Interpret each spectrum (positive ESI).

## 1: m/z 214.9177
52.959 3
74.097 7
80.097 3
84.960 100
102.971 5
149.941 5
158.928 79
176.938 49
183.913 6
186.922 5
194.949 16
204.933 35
Reads as inorganic or metal-containing ion. Estimated probability 0.80. Eluted at 0.1 min.

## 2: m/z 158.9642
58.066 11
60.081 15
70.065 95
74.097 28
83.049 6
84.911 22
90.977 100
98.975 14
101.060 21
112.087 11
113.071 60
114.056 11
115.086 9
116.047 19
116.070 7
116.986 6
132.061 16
Unknown. Eluted at 0.2 min.

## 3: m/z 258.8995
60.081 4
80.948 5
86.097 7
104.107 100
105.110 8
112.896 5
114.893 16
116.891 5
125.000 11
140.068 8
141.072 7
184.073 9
Unknown. Eluted at 0.2 min.

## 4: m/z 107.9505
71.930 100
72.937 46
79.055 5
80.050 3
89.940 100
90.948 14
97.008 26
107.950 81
Reads as inorganic or metal-containing ion. Estimated probability 0.80. Eluted at 0.1 min.

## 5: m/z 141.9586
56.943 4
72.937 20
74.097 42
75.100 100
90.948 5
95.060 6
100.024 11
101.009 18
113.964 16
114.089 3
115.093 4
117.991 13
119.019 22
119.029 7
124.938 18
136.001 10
Reads as inorganic or metal-containing ion. This scan alone may not settle the call. Estimated probability 0.78. Eluted at 0.2 min.

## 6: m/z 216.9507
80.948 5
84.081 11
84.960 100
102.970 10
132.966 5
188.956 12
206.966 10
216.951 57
Reads as inorganic or metal-containing ion. Estimated probability 0.80. Eluted at 0.2 min.

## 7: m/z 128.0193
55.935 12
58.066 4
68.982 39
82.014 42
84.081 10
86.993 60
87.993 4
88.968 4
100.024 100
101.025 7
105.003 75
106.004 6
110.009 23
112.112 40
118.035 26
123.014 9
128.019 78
Reads as magnesium adduct ion (MgC3H6NO3+). Estimated probability 0.73. Eluted at 0.2 min.

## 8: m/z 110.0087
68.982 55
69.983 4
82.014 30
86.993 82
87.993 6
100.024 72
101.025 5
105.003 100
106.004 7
Reads as magnesium adduct ion (MgC3H4NO2+). Estimated probability 0.96. Eluted at 0.2 min.

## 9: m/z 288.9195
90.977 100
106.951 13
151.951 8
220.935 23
Reads as inorganic or metal-containing ion. Estimated probability 0.80. Eluted at 0.2 min.

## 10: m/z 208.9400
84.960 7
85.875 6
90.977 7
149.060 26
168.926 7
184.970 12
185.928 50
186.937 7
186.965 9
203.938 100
Reads as inorganic or metal-containing ion. Estimated probability 0.80. Eluted at 0.1 min.

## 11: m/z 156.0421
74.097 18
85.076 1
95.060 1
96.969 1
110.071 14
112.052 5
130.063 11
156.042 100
Reads as inorganic or metal-containing ion. This scan alone may not settle the call. Estimated probability 0.78. Eluted at 0.2 min.

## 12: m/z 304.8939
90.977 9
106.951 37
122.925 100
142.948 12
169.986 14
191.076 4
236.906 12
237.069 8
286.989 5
Reads as inorganic or metal-containing ion. Estimated probability 0.80. Eluted at 0.2 min.

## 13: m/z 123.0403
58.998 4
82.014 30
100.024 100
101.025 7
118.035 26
Reads as magnesium adduct ion (MgC4H7N2O+). Estimated probability 0.89. Eluted at 0.2 min.

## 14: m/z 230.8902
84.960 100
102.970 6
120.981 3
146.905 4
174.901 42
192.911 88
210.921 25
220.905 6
Reads as inorganic or metal-containing ion. Estimated probability 0.80. Eluted at 0.1 min.

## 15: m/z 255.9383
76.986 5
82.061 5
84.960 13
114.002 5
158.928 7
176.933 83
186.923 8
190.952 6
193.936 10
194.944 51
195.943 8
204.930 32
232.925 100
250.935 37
Reads as inorganic or metal-containing ion. Estimated probability 0.80. Eluted at 0.2 min.

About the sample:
Organism: Mus musculus
MS platform: Q Exactive
Preparation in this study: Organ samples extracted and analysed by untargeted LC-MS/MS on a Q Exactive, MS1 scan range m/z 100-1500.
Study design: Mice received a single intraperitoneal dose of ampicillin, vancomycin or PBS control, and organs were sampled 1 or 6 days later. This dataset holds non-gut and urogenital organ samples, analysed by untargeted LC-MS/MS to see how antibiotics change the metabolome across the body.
Sex: female
Project: ABX 3D Mouse Plates 22-28
Keywords: 3DMouse
